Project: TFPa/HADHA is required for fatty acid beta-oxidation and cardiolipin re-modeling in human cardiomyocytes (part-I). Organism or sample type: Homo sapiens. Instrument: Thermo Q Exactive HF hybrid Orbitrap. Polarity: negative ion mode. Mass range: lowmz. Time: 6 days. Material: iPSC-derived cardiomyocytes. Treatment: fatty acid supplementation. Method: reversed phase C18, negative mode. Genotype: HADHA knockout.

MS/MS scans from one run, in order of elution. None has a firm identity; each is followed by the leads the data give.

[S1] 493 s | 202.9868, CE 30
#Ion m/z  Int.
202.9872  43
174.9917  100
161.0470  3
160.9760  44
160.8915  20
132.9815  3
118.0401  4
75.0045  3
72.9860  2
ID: Candidate ion formulas, none certain: C6H4ClN2O4- 0.53. If C6H4ClN2O4-: main product ions: 174.9917 C5H4ClN2O3-, 160.9760 C4H2ClN2O3-. Neutral losses: CO to 174.9917, C2H2O to 160.9760.

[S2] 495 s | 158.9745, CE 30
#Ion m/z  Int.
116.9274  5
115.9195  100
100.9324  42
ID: Reads as inorganic or metal-containing ion.

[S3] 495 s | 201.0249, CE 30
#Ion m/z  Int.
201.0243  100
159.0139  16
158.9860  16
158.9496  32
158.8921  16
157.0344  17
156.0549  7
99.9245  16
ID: Reads as inorganic or metal-containing ion.

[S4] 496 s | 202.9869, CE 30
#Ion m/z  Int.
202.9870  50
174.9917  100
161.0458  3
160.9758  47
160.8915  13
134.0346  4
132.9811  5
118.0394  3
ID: Candidate ion formulas, none certain: C6H4ClN2O4- 0.59. If C6H4ClN2O4-: assigned ions: 174.9917 C5H4ClN2O3-, 160.9758 C4H2ClN2O3-, 132.9811 C3H2ClN2O2-. Neutral losses: CO to 174.9917, C2H2O to 160.9758.

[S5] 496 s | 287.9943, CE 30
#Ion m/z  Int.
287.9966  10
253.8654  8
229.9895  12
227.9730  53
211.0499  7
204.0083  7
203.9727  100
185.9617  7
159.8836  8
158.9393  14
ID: Reads as inorganic or metal-containing ion.

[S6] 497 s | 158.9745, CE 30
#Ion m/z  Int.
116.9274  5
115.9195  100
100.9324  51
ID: Reads as inorganic or metal-containing ion.

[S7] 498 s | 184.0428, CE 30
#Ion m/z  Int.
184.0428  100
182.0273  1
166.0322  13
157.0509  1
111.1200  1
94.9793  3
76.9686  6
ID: Neutral losses: H2O to 166.0322.

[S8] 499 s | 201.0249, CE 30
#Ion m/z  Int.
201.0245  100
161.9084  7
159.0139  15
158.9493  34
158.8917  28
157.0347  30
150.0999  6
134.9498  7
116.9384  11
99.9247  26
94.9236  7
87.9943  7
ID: Reads as inorganic or metal-containing ion.

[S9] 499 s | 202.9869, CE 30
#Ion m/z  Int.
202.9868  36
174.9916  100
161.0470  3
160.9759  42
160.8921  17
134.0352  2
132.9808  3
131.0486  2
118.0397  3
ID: Candidate ion formulas, none certain: C6H4ClN2O4- 0.57. If C6H4ClN2O4-: main product ions: 174.9916 C5H4ClN2O3-, 160.9759 C4H2ClN2O3-. Neutral losses: CO to 174.9916, C2H2O to 160.9759.

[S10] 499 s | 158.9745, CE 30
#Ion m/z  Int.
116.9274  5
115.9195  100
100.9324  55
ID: Reads as inorganic or metal-containing ion.

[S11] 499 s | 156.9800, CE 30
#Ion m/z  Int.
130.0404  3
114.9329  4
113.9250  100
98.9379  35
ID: Reads as inorganic or metal-containing ion. The spectrum may be mixed.

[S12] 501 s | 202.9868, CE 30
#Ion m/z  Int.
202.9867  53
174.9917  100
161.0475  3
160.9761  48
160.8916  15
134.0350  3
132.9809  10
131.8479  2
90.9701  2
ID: Candidate ion formulas, none certain: C5H4N2O5P- 0.66. If C5H4N2O5P-: assigned ions: 174.9917 C4H4N2O4P-, 160.9761 C3H2N2O4P-, 132.9809 C2H2N2O3P-. Neutral losses: CO to 174.9917, C2H2O to 160.9761.

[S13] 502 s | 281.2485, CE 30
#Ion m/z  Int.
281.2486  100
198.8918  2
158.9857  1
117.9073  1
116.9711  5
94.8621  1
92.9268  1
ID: Ion formula probably C18H33O2-. May be an in-source fragment.

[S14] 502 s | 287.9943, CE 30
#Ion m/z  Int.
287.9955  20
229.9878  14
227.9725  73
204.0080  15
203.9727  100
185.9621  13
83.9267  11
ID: Reads as inorganic or metal-containing ion.

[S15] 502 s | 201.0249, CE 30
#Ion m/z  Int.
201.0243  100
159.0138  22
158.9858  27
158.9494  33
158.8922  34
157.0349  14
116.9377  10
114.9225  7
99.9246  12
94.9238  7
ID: Reads as inorganic or metal-containing ion.

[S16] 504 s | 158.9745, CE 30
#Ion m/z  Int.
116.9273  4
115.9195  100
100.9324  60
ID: Reads as inorganic or metal-containing ion.

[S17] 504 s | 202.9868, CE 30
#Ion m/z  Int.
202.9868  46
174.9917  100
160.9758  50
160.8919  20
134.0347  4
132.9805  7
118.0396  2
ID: Candidate ion formulas, none certain: C5H4N2O5P- 0.59. If C5H4N2O5P-: main product ions: 174.9917 C4H4N2O4P-, 160.9758 C3H2N2O4P-, 132.9805 C2H2N2O3P-. Neutral losses: CO to 174.9917, C2H2O to 160.9758.

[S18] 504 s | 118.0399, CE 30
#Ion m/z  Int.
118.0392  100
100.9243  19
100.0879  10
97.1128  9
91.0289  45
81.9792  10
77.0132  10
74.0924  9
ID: Neutral losses: HCN to 91.0289.

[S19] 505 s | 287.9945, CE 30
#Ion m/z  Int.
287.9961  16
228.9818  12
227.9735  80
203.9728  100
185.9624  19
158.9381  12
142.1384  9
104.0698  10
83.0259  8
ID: Reads as inorganic or metal-containing ion.

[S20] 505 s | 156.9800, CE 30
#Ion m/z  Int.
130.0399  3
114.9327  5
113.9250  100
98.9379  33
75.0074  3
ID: Reads as inorganic or metal-containing ion. The spectrum may be mixed.

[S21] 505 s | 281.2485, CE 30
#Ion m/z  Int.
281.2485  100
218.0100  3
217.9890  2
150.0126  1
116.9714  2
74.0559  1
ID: Ion formula probably C18H33O2-. May be an in-source fragment.

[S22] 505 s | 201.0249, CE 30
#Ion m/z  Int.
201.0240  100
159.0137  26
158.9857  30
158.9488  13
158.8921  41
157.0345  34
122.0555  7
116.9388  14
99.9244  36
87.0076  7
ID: Reads as inorganic or metal-containing ion.
